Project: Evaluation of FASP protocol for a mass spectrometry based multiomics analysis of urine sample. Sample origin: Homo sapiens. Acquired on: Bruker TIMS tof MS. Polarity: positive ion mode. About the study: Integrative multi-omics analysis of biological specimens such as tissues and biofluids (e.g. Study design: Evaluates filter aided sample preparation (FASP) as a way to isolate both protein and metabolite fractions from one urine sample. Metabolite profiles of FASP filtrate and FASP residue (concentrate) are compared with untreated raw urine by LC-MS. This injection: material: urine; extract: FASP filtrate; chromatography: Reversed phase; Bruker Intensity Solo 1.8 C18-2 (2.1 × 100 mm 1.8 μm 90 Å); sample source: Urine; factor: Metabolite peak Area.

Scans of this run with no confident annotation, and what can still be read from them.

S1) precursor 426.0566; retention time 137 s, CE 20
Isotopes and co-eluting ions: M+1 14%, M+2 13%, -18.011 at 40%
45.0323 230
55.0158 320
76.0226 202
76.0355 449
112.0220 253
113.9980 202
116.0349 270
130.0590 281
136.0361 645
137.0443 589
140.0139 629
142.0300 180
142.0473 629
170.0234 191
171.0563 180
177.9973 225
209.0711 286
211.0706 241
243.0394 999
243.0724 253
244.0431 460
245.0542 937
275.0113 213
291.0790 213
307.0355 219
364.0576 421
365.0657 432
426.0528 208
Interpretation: Fragments with one fitting formula: 55.0158 C3H3O+, 45.0323 C2H5O+. Tentative formulas, best first: C16H16N3O9S+ (100% of fragment height). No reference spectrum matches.

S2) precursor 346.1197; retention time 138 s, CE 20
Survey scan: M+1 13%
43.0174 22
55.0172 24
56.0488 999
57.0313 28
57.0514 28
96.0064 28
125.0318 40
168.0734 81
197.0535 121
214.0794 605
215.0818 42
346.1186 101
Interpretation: Mass differences fit C5H8O4 to 214.0794. Tentatively 3-(3-amino-3-carboxypropyl)uridine, NC(CCn1c(=O)ccn(C2OC(CO)C(O)C2O)c1=O)C(=O)O (C13H19N3O8, [M+H]+). Class: Pyrimidine nucleosides.
Chance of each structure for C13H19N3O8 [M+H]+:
3-(3-amino-3-carboxypropyl)uridine, NC(CCn1c(=O)ccn(C2OC(CO)C(O)C2O)c1=O)C(=O)O 68%
NC(CC(=O)O)Cn1c(=O)ccn(C2OC(CO)C(O)C2O)c1=O 3%
none of these 29%

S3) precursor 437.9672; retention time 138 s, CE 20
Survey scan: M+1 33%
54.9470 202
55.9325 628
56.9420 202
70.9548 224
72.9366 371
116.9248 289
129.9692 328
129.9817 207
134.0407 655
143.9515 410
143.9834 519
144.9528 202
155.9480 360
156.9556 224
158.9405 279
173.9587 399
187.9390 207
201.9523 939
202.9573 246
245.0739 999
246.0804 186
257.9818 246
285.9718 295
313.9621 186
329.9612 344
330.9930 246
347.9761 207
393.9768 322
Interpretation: Reads as inorganic or metal-containing ion.

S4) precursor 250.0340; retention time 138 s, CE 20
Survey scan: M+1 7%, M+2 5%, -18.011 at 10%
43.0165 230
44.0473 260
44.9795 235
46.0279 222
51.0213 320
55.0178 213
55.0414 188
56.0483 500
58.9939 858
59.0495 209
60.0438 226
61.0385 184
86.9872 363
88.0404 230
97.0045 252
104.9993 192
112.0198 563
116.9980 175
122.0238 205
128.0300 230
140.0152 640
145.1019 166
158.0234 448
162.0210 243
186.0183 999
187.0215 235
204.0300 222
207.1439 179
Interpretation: Mass differences fit CH2O2 to 204.0300, CH2O2 + H2O to 186.0183. Ion formula probably C8H12NO6S+. A better scan would help confirm this.

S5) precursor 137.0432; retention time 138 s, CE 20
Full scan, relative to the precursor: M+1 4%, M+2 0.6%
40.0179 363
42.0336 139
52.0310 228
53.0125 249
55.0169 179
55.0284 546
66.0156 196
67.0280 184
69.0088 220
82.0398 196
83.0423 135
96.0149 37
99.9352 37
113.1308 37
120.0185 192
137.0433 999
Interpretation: Fragments with one fitting formula: 69.0088 C2HN2O+, 67.0280 C3H3N2+, 55.0284 C2H3N2+, 53.0125 C2HN2+, 40.0179 C2H2N+. No confident formula. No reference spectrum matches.

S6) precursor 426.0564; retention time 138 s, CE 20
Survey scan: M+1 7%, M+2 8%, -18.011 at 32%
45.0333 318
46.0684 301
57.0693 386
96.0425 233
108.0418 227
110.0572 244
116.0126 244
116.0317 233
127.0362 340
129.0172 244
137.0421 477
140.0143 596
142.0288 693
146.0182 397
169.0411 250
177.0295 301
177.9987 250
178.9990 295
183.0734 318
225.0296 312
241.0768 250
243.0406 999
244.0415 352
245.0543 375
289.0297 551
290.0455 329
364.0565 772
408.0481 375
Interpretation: Mass differences fit H2O to 408.0481. Fragments with one fitting formula: 57.0693 C4H9+, 45.0333 C2H5O+. Tentative formulas, best first: C16H16N3O9S+ (96% of fragment height). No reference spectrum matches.

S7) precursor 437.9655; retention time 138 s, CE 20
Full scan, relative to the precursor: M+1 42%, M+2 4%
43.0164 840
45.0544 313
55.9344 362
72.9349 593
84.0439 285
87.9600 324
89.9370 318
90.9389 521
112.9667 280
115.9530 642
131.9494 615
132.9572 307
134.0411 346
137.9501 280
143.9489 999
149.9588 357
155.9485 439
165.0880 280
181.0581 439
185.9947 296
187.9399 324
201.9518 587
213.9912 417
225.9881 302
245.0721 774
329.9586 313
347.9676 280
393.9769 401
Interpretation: Reads as inorganic or metal-containing ion.

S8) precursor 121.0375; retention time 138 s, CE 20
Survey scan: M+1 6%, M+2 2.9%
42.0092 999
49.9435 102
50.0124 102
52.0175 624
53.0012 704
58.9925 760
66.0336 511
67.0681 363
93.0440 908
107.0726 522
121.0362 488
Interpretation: Mass differences fit CO to 93.0440. Ion formula probably C6H5N2O+. A better scan would help confirm this.

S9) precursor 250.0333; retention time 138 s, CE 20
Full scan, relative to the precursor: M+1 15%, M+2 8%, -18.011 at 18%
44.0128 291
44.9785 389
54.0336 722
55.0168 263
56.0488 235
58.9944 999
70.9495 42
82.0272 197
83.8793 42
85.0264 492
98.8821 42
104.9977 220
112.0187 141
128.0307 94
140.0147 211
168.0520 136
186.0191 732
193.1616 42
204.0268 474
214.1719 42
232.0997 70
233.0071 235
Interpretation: Mass differences fit NH3 to 233.0071, CH2O2 to 204.0268, CH2O2 + H2O to 186.0191. Ion formula probably C8H12NO6S+. A better scan would help confirm this.

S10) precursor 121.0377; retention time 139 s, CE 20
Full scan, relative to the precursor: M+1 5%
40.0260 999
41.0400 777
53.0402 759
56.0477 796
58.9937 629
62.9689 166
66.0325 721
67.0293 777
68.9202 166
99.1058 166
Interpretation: Ion formula probably C6H5N2O+. A better scan would help confirm this. Much of the strong signal is not assigned to this ion.

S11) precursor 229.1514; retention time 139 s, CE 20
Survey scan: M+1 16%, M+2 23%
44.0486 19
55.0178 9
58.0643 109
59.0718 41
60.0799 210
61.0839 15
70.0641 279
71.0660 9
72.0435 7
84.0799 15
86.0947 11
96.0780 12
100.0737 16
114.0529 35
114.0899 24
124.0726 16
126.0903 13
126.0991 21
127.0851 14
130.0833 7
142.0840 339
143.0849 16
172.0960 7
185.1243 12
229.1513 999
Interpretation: Ion formula probably C11H21N2O3+.

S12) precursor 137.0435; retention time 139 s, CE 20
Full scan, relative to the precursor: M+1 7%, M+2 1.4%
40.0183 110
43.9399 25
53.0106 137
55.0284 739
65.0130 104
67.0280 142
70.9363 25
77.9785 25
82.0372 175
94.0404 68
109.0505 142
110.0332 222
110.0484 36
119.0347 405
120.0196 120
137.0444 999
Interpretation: Mass differences fit HCN to 110.0332. Likely formula C5H4N4O ([M+H]+, ion C5H5N4O+).
Chance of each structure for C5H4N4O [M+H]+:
Allopurinol, Oc1ncnc2n[nH]cc12 23%
Hypoxanthine, Oc1ncnc2nc[nH]c12 8%
none of these 69%

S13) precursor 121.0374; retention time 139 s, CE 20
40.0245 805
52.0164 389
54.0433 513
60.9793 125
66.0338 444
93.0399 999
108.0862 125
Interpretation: Composition C6H5N2O+; not identified further. A better scan would help confirm this.

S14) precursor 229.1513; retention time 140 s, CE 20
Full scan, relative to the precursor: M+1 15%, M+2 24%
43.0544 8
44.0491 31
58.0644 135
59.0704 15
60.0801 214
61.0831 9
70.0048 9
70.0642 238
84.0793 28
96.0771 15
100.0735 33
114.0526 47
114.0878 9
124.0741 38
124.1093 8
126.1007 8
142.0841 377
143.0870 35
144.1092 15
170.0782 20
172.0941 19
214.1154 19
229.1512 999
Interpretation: Fragments: 142.0841 C7H12NO2+, 124.0741 C7H10NO+, 114.0526 C5H8NO2+, 70.0642 C4H8N+, 60.0801 C3H10N+, 58.0644 C3H8N+. Tentatively Tmap, CC(C(=O)N1CCCC1C(=O)[O-])[N+](C)(C)C (C11H21N2O3, [M]+). Class: Carboxylic acids and derivatives.
Chance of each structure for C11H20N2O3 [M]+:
Tmap, CC(C(=O)N1CCCC1C(=O)[O-])[N+](C)(C)C 69%
none of these 31%

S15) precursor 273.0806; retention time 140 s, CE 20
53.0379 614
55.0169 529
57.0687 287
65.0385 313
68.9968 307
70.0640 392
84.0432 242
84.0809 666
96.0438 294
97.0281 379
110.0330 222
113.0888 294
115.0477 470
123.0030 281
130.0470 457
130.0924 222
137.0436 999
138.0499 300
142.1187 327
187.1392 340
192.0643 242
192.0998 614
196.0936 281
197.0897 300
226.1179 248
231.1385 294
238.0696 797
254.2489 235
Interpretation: Possibly a dimer of the ion at 137.0436. Fragments with one fitting formula: 115.0477 C4H7N2O2+, 70.0640 C4H8N+, 57.0687 C4H9+, 55.0169 C3H3O+. Commonly read as 70.0640 (proline immonium), though other structures fit. Tentative formulas, best first: C9H13N4O6+ (83% of fragment height). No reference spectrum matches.

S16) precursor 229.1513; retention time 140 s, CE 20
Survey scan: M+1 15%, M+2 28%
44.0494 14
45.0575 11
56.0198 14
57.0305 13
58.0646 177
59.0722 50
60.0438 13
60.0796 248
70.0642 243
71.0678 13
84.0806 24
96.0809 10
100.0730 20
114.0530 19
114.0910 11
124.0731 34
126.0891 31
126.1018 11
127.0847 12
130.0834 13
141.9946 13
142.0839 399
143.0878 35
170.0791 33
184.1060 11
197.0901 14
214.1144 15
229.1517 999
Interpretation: Main product ions: 142.0839 C7H12NO2+, 70.0642 C4H8N+, 60.0796 C3H10N+, 58.0646 C3H8N+. Tentatively Tmap, CC(C(=O)N1CCCC1C(=O)[O-])[N+](C)(C)C (C11H21N2O3, [M]+). Class: Carboxylic acids and derivatives.
Chance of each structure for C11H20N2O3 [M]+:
Tmap, CC(C(=O)N1CCCC1C(=O)[O-])[N+](C)(C)C 68%
none of these 32%

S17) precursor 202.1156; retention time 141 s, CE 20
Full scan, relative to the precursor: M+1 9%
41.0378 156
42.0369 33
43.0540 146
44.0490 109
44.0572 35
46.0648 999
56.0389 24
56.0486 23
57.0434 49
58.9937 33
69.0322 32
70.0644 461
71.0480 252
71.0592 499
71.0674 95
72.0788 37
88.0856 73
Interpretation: Fragments: 71.0592 C3H7N2+, 70.0644 C4H8N+, 46.0648 C2H8N+. Tentatively 2-Oxo-5-(3,3-dimethylguanidine-1-yl)pentanoic acid, CN(C)C(N)=NCCCC(=O)C(=O)O (C8H15N3O3, [M+H]+).
Chance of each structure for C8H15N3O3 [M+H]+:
2-Oxo-5-(3,3-dimethylguanidine-1-yl)pentanoic acid, CN(C)C(N)=NCCCC(=O)C(=O)O 66%
CN(C)NC=NCCCC(=O)C(=O)O 5%
none of these 29%

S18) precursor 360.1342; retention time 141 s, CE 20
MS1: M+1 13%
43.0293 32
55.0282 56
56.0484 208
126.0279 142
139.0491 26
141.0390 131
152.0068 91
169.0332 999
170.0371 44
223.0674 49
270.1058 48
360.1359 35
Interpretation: Fragments with one fitting formula: 56.0484 C3H6N+, 55.0282 C2H3N2+. Tentative formulas, best first: C14H22N3O8+ (100% of fragment height). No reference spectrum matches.

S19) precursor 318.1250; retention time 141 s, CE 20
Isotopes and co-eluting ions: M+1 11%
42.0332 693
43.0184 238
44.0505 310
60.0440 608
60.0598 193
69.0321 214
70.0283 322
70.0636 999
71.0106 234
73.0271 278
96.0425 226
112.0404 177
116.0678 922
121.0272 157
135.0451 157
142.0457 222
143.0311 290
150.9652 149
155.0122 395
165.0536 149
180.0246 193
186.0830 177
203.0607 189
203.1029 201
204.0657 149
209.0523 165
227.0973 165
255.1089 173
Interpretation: Mass differences fit C5H8O4 to 186.0830. Fragments with one fitting formula: 70.0636 C4H8N+, 70.0283 C3H4NO+, 60.0440 C2H6NO+, 44.0505 C2H6N+, 42.0332 C2H4N+. Commonly read as 70.0636 (proline immonium), though other structures fit. No confident formula. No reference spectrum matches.
